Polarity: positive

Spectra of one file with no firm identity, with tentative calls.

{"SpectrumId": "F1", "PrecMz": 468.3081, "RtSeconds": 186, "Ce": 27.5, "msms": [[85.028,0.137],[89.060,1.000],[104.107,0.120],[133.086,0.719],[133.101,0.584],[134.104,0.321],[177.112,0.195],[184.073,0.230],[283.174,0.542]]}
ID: Best ion formula, uncertain: C22H47NO7P+. Estimated probability 0.83.
Assigned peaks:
  85.028 C4H5O2+
  89.060 C4H9O2+
  104.107 C5H14NO+
  133.086 C6H13O3+
  133.101 C10H13+
  177.112 C8H17O4+

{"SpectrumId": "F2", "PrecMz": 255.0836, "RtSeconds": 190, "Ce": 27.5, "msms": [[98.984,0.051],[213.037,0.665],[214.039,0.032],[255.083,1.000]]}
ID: Tentatively 2-Isopropylthioxanthone, CC(C)c1ccc2sc3ccccc3c(=O)c2c1 or a related isomer (C16H14OS, [M+H]+). Estimated probability 0.63.
Candidates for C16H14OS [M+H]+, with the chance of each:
  2-Isopropylthioxanthone, CC(C)c1ccc2sc3ccccc3c(=O)c2c1 0.44
  4-propan-2-ylthioxanthen-9-one, CC(C)c1cccc2c(=O)c3ccccc3sc12 0.08
  Isopropylthioxanthone, CC(C)c1cccc2sc3ccccc3c(=O)c12 0.03
  none of these 0.45
Assigned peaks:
  213.037 C13H9OS+ (loss of C3H6)
  255.083 C16H15OS+ precursor

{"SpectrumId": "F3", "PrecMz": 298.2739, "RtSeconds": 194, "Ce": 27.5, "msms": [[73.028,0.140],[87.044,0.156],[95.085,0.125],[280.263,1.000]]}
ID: Ion formula C18H36NO2+; adduct and structure open. Estimated probability 0.99.
Assigned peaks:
  73.028 C3H5O2+
  87.044 C4H7O2+
  95.085 C7H11+
  280.263 C18H34NO+ (loss of H2O)

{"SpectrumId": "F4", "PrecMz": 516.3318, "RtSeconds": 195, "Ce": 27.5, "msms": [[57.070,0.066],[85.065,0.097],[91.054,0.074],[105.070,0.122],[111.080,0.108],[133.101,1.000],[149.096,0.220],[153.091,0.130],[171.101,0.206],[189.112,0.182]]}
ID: C30H46NO6+; most likely C30H42O6 as [M+NH4]+. No structure assigned. Estimated probability 0.75.
Assigned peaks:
  57.070 C4H9+
  85.065 C5H9O+
  91.054 C7H7+
  105.070 C8H9+
  111.080 C7H11O+
  133.101 C10H13+
  149.096 C10H13O+
  153.091 C9H13O2+
  171.101 C9H15O3+
  189.112 C9H17O4+

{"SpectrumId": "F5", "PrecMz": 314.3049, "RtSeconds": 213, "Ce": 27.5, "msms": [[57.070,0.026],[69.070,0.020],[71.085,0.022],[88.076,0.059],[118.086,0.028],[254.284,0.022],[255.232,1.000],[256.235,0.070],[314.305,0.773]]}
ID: Tentatively trimethyl(2-tetradecanoyloxyethyl)azanium, CCCCCCCCCCCCCC(=O)OCC[N+](C)(C)C or a related isomer (C19H40NO2, [M]+). Class: Organonitrogen compounds. Estimated probability 0.53.
Candidates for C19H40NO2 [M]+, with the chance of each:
  trimethyl(2-tetradecanoyloxyethyl)azanium, CCCCCCCCCCCCCC(=O)OCC[N+](C)(C)C 0.53
  none of these 0.47
Assigned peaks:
  88.076 C4H10NO+
  255.232 C16H31O2+ (loss of C3H9N)
  314.305 C19H40NO2+ precursor

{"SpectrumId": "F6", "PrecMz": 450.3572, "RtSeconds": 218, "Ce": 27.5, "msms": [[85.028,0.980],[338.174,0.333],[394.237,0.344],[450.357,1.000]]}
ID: Best ion formula, uncertain: C27H48NO4+. Estimated probability 0.71.
Assigned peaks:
  85.028 C4H5O2+
  450.357 C27H48NO4+ precursor

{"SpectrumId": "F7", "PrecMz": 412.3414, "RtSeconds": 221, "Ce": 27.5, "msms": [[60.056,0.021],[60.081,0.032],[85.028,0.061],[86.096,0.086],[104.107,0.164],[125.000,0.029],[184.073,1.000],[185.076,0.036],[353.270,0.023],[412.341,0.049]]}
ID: By mass alone: 104.107 C5H14NO+, 86.096 C5H12N+, 85.028 C4H5O2+.

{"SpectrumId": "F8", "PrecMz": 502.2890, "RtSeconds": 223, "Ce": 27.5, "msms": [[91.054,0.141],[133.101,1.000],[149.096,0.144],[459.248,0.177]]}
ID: Likely the lipid LPE 18:1 (C23H46NO7P, [M+Na]+). This ion alone may not settle the call. Estimated probability 0.89.
Assigned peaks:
  91.054 C7H7+
  133.101 C10H13+
  149.096 C10H13O+
  459.248 C21H41NaO7P+ (loss of C2H5N)

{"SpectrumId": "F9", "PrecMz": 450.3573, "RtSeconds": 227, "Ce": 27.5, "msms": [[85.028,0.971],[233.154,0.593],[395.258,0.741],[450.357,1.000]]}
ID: Best ion formula, uncertain: C27H48NO4+. Estimated probability 0.64.
Assigned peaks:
  85.028 C4H5O2+
  233.154 C15H21O2+
  450.357 C27H48NO4+ precursor

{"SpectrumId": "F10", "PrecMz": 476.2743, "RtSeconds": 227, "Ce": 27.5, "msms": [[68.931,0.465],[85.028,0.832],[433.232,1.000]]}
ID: A weak lead: LPE 16:0, C21H44NO7P, [M+Na]+. Estimated probability 0.67.
Assigned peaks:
  85.028 C4H5O2+
  433.232 C19H39NaO7P+ (loss of C2H5N)

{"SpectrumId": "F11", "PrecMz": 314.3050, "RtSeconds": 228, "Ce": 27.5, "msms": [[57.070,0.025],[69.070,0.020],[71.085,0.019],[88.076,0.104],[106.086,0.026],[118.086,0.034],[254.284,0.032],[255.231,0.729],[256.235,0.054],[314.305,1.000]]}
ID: Tentatively trimethyl(2-tetradecanoyloxyethyl)azanium, CCCCCCCCCCCCCC(=O)OCC[N+](C)(C)C or a related isomer (C19H40NO2, [M]+). Class: Organonitrogen compounds. Estimated probability 0.52.
Candidates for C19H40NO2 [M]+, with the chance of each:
  trimethyl(2-tetradecanoyloxyethyl)azanium, CCCCCCCCCCCCCC(=O)OCC[N+](C)(C)C 0.52
  none of these 0.48
Assigned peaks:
  88.076 C4H10NO+
  118.086 C5H12NO2+
  254.284 C17H36N+ (loss of C2H4O2)
  255.231 C16H31O2+ (loss of C3H9N)
  314.305 C19H40NO2+ precursor

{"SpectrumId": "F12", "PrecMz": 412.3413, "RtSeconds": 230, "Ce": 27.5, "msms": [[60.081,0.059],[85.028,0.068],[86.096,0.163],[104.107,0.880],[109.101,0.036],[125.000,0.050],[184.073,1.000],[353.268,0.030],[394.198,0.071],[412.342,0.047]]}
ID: By mass alone: 104.107 C5H14NO+, 86.096 C5H12N+, 85.028 C4H5O2+, 60.081 C3H10N+.

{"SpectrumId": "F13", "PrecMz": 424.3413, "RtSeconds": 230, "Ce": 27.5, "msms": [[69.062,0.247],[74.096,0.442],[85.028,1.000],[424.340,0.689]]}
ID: Best ion formula, uncertain: C25H46NO4+. Estimated probability 0.51.
Assigned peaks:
  74.096 C4H12N+
  85.028 C4H5O2+
  424.340 C25H46NO4+ precursor

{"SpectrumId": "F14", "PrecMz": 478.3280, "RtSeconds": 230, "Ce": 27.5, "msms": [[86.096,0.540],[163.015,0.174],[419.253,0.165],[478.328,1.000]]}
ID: Ion formula C24H49NO6P+; adduct and structure open. Class: Glycerophospholipids. A better scan would help confirm this. Estimated probability 0.94.
Assigned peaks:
  86.096 C5H12N+
  163.015 C5H8O4P+
  478.328 C24H49NO6P+ precursor

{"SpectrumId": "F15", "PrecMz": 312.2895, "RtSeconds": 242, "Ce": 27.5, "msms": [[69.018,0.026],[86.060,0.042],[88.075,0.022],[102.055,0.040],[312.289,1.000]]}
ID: C19H38NO2+; most likely C19H37NO2 as [M+H]+. No structure assigned. Estimated probability 0.78.
Candidates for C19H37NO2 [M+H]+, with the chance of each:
  13-methyl-1-morpholin-4-yltetradecan-1-one, CC(C)CCCCCCCCCCCC(=O)N1CCOCC1 0.10
  1-morpholin-4-ylpentadecan-1-one, CCCCCCCCCCCCCCC(=O)N1CCOCC1 0.06
  none of these 0.84
Assigned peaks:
  86.060 C4H8NO+
  88.075 C4H10NO+
  102.055 C4H8NO2+
  312.289 C19H38NO2+ precursor

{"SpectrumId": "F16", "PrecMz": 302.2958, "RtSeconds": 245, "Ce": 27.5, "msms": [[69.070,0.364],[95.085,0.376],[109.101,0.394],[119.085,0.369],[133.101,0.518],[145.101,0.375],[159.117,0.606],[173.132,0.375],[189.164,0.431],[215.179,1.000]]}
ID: By mass alone: 95.085 C7H11+, 69.070 C5H9+.

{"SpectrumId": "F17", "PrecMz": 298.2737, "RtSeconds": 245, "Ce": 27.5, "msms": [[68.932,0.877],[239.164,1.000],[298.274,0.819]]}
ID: Best ion formula, uncertain: C18H36NO2+. A better scan would help confirm this.

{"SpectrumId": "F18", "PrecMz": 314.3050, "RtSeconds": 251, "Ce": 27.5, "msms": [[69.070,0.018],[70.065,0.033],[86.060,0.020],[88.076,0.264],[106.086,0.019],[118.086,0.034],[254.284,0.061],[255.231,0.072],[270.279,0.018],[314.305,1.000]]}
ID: Likely 2-[2-hydroxyethyl(pentadec-1-enyl)amino]ethanol, CCCCCCCCCCCCCC=CN(CCO)CCO or a close isomer (C19H39NO2, [M+H]+). Estimated probability 0.71.
Candidates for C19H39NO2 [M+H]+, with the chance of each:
  2-[2-hydroxyethyl(pentadec-1-enyl)amino]ethanol, CCCCCCCCCCCCCC=CN(CCO)CCO 0.71
  none of these 0.29
Assigned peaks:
  69.070 C5H9+
  70.065 C4H8N+
  86.060 C4H8NO+
  88.076 C4H10NO+
  106.086 C4H12NO2+
  118.086 C5H12NO2+
  254.284 C17H36N+ (loss of C2H4O2)
  255.231 C16H31O2+ (loss of C3H9N)
  270.279 C17H36NO+ (loss of C2H4O)
  314.305 C19H40NO2+ precursor

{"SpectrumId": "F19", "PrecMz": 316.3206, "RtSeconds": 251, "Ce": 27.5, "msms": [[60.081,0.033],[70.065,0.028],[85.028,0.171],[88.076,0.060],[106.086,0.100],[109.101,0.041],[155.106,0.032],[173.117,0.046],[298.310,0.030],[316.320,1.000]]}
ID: Ion formula C19H42NO2+; adduct and structure open. Estimated probability 1.00.
Assigned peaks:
  109.101 C8H13+
  298.310 C19H40NO+ (loss of H2O)
  316.320 C19H42NO2+ precursor

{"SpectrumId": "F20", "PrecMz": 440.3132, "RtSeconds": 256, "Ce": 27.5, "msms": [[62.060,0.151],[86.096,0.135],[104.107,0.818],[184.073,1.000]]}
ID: Likely the lipid LPC O-13:0 (C21H46NO6P, [M+H]+). Estimated probability 0.81.
Assigned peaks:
  62.060 C2H8NO+
  86.096 C5H12N+
  104.107 C5H14NO+

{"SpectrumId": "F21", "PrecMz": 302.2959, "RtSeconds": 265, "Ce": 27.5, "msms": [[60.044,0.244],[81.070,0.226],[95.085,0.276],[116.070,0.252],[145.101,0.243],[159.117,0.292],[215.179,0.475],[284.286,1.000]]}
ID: Mass differences fit H2O to 284.286. By mass alone: 95.085 C7H11+, 81.070 C6H9+, 60.044 C2H6NO+.

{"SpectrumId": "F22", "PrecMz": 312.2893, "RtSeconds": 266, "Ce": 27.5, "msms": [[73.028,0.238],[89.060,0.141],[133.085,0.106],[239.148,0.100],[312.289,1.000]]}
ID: Best ion formula, uncertain: C19H38NO2+. Estimated probability 0.68.
Assigned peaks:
  73.028 C3H5O2+
  312.289 C19H38NO2+ precursor

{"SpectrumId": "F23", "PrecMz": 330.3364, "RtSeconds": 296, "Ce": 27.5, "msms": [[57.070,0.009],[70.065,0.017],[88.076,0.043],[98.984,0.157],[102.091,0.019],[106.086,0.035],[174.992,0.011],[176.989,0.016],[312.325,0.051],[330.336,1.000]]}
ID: Ion formula C20H44NO2+; adduct and structure open. Class: Fatty Acyls. Estimated probability 0.97.
Assigned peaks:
  57.070 C4H9+
  312.325 C20H42NO+ (loss of H2O)
  330.336 C20H44NO2+ precursor

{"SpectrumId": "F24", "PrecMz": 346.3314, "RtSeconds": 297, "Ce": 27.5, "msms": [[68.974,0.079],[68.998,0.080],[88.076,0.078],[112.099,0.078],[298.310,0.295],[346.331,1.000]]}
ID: C20H44NO3+; most likely C20H43NO3 as [M+H]+. No structure assigned. Estimated probability 0.77.
Candidates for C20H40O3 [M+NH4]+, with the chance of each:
  Glycol stearate, CCCCCCCCCCCCCCCCCC(=O)OCCO 0.10
  none of these 0.90
Assigned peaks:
  88.076 C4H10NO+
  298.310 C19H40NO+ (loss of CH4O2)
  346.331 C20H44NO3+ precursor

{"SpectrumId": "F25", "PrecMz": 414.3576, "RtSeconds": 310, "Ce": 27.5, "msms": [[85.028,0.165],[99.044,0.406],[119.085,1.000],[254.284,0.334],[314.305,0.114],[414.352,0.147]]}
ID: Ion formula C24H48NO4+; adduct and structure open. Class: Fatty Acyls. A better scan would help confirm this. Estimated probability 0.98.
Assigned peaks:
  85.028 C4H5O2+
  99.044 C5H7O2+
  119.085 C9H11+
  254.284 C17H36N+
  314.305 C19H40NO2+

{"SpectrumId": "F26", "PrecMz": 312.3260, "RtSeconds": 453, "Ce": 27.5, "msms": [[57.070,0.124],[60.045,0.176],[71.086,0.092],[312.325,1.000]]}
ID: C20H42NO+; most likely C20H41NO as [M+H]+. No structure assigned. Estimated probability 0.81.
Candidates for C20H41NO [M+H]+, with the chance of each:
  N-octadecylacetamide, CCCCCCCCCCCCCCCCCCNC(C)=O 0.24
  N-octadecan-2-ylacetamide, CCCCCCCCCCCCCCCCC(C)NC(C)=O 0.09
  2-(octadecylamino)acetaldehyde, CCCCCCCCCCCCCCCCCCNCC=O 0.03
  none of these 0.64
Assigned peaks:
  57.070 C4H9+
  60.045 C2H6NO+
  71.086 C5H11+
  312.325 C20H42NO+ precursor

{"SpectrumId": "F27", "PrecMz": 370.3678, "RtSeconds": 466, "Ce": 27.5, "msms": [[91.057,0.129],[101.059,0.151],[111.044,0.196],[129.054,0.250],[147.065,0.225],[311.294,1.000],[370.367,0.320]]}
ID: Likely Choline stearate, CCCCCCCCCCCCCCCCCC(=O)OCC[N+](C)(C)C or a close isomer (C23H48NO2, [M]+). Estimated probability 0.78.
Candidates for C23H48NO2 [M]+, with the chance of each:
  Choline stearate, CCCCCCCCCCCCCCCCCC(=O)OCC[N+](C)(C)C 0.78
  none of these 0.22
Assigned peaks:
  101.059 C5H9O2+
  311.294 C20H39O2+ (loss of C3H9N)
  370.367 C23H48NO2+ precursor

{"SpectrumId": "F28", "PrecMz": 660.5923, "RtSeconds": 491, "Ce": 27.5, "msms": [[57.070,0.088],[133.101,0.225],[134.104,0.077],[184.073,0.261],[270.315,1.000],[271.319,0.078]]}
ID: Tentatively CCCCCCCCCCCCCCCCCCNC(=O)CCC(C)C1CCC2C3C(O)CC4CC(O)CCC4(C)C3CC(O)C12C or a related isomer (C42H77NO4, [M+H]+). Estimated probability 0.51.
Candidates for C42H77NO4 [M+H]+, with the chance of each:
  CCCCCCCCCCCCCCCCCCNC(=O)CCC(C)C1CCC2C3C(O)CC4CC(O)CCC4(C)C3CC(O)C12C 0.27
  CCCCCCCCCCCCCCCCCCNC(=O)CCC(C)C1CCC2C3C(O)C(O)C4CC(O)CCC4(C)C3CCC12C (in silico) 0.08
  none of these 0.65
Assigned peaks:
  57.070 C4H9+
  133.101 C10H13+
  270.315 C18H40N+

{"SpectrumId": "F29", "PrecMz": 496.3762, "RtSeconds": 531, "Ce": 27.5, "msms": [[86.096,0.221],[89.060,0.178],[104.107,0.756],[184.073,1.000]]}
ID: C25H55NO6P+; most likely C25H54NO6P as [M+H]+. No structure assigned. Class: Glycerophospholipids. Estimated probability 0.82.
Candidates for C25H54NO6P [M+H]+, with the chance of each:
  1-O-hexadecyl-2-C-methyl-3-phosphatidylcholine, CCCCCCCCCCCCCCCCOCC(C)(O)COP(=O)([O-])OCC[N+](C)(C)C 0.08
  1-O-Hexadecyl-2-O-methyl-rac-glycero-3-phosphocholine, CCCCCCCCCCCCCCCCOCC(COP(=O)([O-])OCC[N+](C)(C)C)OC 0.05
  none of these 0.87
Assigned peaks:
  86.096 C5H12N+
  104.107 C5H14NO+

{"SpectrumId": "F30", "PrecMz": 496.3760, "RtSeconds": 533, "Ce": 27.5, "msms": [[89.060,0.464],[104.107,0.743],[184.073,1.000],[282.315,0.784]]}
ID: Tentatively 1-O-hexadecyl-2-C-methyl-3-phosphatidylcholine, CCCCCCCCCCCCCCCCOCC(C)(O)COP(=O)([O-])OCC[N+](C)(C)C or a related isomer (C25H54NO6P, [M+H]+). Class: Glycerophospholipids. Estimated probability 0.61.
Candidates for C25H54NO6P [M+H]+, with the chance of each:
  1-O-hexadecyl-2-C-methyl-3-phosphatidylcholine, CCCCCCCCCCCCCCCCOCC(C)(O)COP(=O)([O-])OCC[N+](C)(C)C 0.12
  none of these 0.88
Assigned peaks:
  104.107 C5H14NO+
  282.315 C19H40N+
